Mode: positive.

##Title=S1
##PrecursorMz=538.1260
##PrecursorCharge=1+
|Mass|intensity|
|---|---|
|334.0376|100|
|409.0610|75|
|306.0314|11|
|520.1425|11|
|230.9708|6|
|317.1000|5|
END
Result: Candidate ion formulas, none certain: C27H25NO9P+ (89% of fragment height). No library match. Retention time: 27.1 min. Energy setting: 35.

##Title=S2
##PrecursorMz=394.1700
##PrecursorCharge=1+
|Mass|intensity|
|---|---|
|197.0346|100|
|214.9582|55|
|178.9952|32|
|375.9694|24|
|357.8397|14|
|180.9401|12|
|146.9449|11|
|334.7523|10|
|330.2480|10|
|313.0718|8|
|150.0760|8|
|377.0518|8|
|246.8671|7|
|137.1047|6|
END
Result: The ion is C16H28NO10+. A better scan would help confirm this. Much of the strong signal is not assigned to this ion. Retention time: 27.1 min. Energy setting: 35.

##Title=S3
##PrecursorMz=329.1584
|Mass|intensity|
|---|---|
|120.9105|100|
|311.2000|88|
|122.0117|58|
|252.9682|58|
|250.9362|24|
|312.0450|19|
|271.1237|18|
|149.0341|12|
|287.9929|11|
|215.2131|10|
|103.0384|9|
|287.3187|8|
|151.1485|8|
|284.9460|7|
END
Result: No confident formula. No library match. Retention time: 27.2 min. Energy setting: 35.

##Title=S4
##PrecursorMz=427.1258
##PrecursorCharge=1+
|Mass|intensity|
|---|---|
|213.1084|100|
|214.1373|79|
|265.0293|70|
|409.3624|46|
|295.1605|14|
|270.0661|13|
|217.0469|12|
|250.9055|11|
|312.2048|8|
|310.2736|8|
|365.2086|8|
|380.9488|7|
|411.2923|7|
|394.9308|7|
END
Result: No confident formula. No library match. Retention time: 27.4 min. Energy setting: 35.

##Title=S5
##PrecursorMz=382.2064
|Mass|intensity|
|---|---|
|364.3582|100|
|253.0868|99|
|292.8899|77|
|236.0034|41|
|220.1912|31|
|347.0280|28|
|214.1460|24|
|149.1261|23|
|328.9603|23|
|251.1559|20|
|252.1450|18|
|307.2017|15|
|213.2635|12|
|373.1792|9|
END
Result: The ion is C16H32NO9+. A better scan would help confirm this. Much of the strong signal is not assigned to this ion. Retention time: 27.6 min. Energy setting: 35.

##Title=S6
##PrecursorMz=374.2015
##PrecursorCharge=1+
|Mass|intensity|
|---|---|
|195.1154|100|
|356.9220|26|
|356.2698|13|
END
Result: Candidate ion formulas, none certain: C17H33N3O2PS+ (44% of fragment height). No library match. Retention time: 28.0 min. Energy setting: 35.

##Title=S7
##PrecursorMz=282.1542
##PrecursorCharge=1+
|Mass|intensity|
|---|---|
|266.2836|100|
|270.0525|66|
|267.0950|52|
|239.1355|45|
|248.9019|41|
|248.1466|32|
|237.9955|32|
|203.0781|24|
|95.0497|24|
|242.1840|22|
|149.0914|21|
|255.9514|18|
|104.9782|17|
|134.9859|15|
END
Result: No confident formula. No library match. Retention time: 28.1 min. Energy setting: 35.

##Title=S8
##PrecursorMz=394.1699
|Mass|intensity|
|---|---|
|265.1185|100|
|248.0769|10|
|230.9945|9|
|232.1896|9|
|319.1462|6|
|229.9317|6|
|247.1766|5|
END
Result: No confident formula. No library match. Retention time: 28.4 min. Energy setting: 35.

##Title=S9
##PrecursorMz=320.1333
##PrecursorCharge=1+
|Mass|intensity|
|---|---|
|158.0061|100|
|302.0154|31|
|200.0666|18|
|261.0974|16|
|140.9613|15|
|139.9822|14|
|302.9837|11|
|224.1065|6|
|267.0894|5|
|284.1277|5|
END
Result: Best ion formula, uncertain: C13H22NO8+. A better scan would help confirm this. (p = 0.78). Retention time: 28.9 min. Energy setting: 35.
Fragment ions: 261.0974: C11H17O7+ (loss of C2H5NO) | 139.9822: CH2NO7+ (loss of C12H20O)

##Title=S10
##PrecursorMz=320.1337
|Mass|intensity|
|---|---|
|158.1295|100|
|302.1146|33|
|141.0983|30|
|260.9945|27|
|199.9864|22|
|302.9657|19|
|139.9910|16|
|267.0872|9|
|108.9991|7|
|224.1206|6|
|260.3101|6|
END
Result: Best ion formula, uncertain: C13H22NO8+. A better scan would help confirm this. Much of the strong signal is not assigned to this ion. Retention time: 28.9 min. Energy setting: 35.

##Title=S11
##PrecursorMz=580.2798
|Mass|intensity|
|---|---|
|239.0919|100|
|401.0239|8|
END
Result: Candidate ion formulas, none certain: C26H48NO9P2+ (66% of fragment height). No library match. Retention time: 29.2 min. Energy setting: 35.

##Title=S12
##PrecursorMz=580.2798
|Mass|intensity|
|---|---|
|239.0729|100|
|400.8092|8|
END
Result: Candidate ion formulas, none certain: C35H38N3O5+ (67% of fragment height). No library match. Retention time: 29.3 min. Energy setting: 35.

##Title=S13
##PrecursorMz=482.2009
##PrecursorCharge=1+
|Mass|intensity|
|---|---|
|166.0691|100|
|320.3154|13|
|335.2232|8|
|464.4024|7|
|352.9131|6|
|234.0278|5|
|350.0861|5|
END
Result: No confident formula. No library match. Retention time: 29.3 min. Energy setting: 35.

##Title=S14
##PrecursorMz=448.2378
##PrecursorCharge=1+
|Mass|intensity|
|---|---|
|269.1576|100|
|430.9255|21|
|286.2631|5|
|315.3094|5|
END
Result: Candidate ion formulas, none certain: C21H40NO5P2+ (41% of fragment height). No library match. Retention time: 29.5 min. Energy setting: 35.

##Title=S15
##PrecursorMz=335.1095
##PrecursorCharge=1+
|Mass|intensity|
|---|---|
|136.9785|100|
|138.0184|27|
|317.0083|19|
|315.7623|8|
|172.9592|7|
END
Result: Candidate ion formulas, none certain: C13H23N2O4S2+ (47% of fragment height). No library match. Retention time: 29.6 min. Energy setting: 35.

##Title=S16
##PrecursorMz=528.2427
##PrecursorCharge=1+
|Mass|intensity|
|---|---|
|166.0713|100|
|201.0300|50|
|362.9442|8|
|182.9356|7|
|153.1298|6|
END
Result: No confident formula. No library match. Retention time: 29.6 min. Energy setting: 35.

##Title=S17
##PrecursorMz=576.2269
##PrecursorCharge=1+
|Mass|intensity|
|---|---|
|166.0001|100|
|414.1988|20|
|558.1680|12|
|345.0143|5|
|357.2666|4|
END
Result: No confident formula. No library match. Retention time: 29.6 min. Energy setting: 35.

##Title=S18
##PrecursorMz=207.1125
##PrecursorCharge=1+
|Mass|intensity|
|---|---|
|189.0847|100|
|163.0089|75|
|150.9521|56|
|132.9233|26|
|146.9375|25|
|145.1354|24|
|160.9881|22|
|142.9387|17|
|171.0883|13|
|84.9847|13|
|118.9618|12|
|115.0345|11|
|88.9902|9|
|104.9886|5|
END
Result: Best ion formula, uncertain: C11H15N2O2+. Another ion of the same compound would help confirm this. Much of the strong signal is not assigned to this ion. Retention time: 29.6 min. Energy setting: 35.

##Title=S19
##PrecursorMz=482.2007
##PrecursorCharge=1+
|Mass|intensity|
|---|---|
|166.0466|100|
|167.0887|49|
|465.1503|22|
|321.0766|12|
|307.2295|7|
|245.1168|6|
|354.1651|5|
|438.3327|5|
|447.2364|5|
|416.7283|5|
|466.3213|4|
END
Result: Candidate ion formulas, none certain: C19H38N3O5P2S+ (61% of fragment height). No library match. Retention time: 29.7 min. Energy setting: 35.

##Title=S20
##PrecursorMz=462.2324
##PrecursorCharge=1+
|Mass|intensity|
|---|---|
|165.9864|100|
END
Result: No confident formula. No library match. Retention time: 29.9 min. Energy setting: 35.

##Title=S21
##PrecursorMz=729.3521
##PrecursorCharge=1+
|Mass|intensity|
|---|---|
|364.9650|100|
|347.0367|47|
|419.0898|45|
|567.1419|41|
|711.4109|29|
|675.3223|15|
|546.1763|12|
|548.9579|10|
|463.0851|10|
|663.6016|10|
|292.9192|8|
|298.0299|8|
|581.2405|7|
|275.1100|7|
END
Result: Losses from the precursor: 3 H2O to 675.3223. Candidate ion formulas, none certain: C26H58N4O17P+ (66% of fragment height). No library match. Retention time: 30.3 min. Energy setting: 35.

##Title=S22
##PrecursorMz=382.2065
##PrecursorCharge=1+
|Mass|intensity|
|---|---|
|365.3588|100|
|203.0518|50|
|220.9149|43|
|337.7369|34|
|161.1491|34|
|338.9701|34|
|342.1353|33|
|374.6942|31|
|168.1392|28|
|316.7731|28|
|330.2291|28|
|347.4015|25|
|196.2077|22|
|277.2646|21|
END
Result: Best ion formula, uncertain: C16H32NO9+. A better scan would help confirm this. Much of the strong signal is not assigned to this ion. Retention time: 30.3 min. Energy setting: 35.

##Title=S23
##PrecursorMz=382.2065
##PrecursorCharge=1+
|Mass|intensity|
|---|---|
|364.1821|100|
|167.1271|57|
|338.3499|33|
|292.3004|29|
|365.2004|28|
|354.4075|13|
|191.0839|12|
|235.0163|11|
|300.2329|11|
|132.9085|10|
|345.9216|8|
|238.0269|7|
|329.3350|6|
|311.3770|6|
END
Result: Best ion formula, uncertain: C16H32NO9+. A better scan would help confirm this. Much of the strong signal is not assigned to this ion. Retention time: 30.5 min. Energy setting: 35.

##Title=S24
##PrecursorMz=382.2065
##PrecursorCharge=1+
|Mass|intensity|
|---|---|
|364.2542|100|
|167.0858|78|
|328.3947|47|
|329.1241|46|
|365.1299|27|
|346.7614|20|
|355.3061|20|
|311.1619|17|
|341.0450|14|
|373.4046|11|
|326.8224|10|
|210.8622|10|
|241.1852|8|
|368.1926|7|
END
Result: Best ion formula, uncertain: C16H32NO9+. A better scan would help confirm this. Much of the strong signal is not assigned to this ion. Retention time: 30.5 min. Energy setting: 35.

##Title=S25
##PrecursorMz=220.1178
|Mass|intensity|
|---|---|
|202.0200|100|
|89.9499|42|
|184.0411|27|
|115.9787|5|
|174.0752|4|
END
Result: Best ion formula, uncertain: C9H18NO5+. A better scan would help confirm this. Much of the strong signal is not assigned to this ion. Retention time: 30.5 min. Energy setting: 35.

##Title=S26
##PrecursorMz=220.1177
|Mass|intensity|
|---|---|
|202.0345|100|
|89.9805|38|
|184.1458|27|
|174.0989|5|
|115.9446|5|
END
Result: Best ion formula, uncertain: C9H18NO5+. Much of the strong signal is not assigned to this ion. Retention time: 30.6 min. Energy setting: 35.

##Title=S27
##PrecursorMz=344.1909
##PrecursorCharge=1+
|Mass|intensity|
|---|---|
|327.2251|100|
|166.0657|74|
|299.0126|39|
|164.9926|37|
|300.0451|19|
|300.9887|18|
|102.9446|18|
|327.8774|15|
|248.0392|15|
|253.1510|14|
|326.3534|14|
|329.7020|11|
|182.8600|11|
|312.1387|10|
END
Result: No confident formula. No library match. Retention time: 30.6 min. Energy setting: 35.

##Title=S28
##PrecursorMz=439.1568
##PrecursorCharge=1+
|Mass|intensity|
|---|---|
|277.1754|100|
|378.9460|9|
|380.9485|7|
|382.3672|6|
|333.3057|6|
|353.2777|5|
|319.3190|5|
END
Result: Candidate ion formulas, none certain: C16H27N2O12+ (40% of fragment height). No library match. Retention time: 30.7 min. Energy setting: 35.

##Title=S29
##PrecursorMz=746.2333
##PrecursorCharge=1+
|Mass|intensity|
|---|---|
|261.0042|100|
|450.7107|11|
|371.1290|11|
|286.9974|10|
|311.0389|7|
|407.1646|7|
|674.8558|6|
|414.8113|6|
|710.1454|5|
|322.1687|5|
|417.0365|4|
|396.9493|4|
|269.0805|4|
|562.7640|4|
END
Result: Candidate ion formulas, none certain: C32H46NO15P2+ (67% of fragment height). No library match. Retention time: 30.8 min. Energy setting: 35.

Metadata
Listed for the study as a whole: Petroselinum crispum, blank sample
Mass spectrometer: LTQ-FT (Thermo Fisher Scientific)
This injection: cultivar: Paramount; organism: Petroselinum crispum; tissue: shoot; treatment: greenhouse grown
Title: LC-MS analysis of parsley
